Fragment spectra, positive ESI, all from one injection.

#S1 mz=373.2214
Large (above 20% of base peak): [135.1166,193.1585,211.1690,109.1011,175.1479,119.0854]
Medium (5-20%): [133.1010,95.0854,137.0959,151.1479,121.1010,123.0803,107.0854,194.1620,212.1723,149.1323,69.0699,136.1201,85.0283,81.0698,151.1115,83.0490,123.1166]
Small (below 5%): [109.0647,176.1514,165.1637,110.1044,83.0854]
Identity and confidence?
C19H33O7+; most likely C19H32O7 as [M+H]+. No structure assigned. Class: Fatty Acyls. Retention 209 s.
Assigned peaks: 69.0699 C5H9+; 81.0698 C6H9+; 83.0490 C5H7O+; 85.0283 C4H5O2+; 95.0854 C7H11+; 107.0854 C8H11+; 109.0647 C7H9O+; 109.1011 C8H13+; 119.0854 C9H11+; 121.1010 C9H13+; 123.0803 C8H11O+; 123.1166 C9H15+; 133.1010 C10H13+; 135.1166 C10H15+; 137.0959 C9H13O+; 149.1323 C11H17+; 151.1115 C10H15O+; 151.1479 C11H19+; 165.1637 C12H21+; 175.1479 C13H19+; 193.1585 C13H21O+; 211.1690 C13H23O2+
Possible structures for C19H32O7 [M+H]+ (probability): CC1=CC(=O)CC(C)(C)C1CCC(C)OC1OC(CO)C(O)C(O)C1O: 0.12; something else: 0.88

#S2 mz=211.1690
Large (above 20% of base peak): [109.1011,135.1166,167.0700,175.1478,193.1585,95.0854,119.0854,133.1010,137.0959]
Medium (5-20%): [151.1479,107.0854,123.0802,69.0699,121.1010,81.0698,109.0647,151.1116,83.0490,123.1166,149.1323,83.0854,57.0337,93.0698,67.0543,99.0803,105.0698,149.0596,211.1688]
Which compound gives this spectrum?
C13H23O2+; most likely C13H22O2 as [M+H]+. No structure assigned. Retention 209 s.
Assigned peaks: 57.0337 C3H5O+; 67.0543 C5H7+; 69.0699 C5H9+; 81.0698 C6H9+; 83.0490 C5H7O+; 83.0854 C6H11+; 93.0698 C7H9+; 95.0854 C7H11+; 99.0803 C6H11O+; 105.0698 C8H9+; 107.0854 C8H11+; 109.0647 C7H9O+; 109.1011 C8H13+; 121.1010 C9H13+ (loss of C4H10O2); 123.0802 C8H11O+ (loss of C5H12O); 123.1166 C9H15+ (loss of C4H8O2); 133.1010 C10H13+ (loss of C3H10O2); 135.1166 C10H15+ (loss of C3H8O2); 137.0959 C9H13O+ (loss of C4H10O); 149.1323 C11H17+ (loss of C2H6O2); 151.1116 C10H15O+ (loss of C3H8O); 151.1479 C11H19+ (loss of C2H4O2); 175.1478 C13H19+ (loss of 2 H2O); 193.1585 C13H21O+ (loss of H2O); 211.1688 precursor

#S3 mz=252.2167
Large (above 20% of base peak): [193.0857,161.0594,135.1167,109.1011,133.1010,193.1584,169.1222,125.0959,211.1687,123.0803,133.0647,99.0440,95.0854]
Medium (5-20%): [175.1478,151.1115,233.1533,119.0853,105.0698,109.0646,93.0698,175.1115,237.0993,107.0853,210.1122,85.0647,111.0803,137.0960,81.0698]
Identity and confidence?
Best ion formula, uncertain: C12H30NO4+. The call may need more than this one scan. Retention 210 s.

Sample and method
Source given for the study: built environment
Acquired on: Q Exactive
Study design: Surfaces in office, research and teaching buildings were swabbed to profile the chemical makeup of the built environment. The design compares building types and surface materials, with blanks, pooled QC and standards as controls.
This injection: surface location: floor_addIfOfficeOrLab; material: cloth surface swab; extract: 50% ethanol; setting: office building; method: C18 positive ESI Q Exactive Plus
Project: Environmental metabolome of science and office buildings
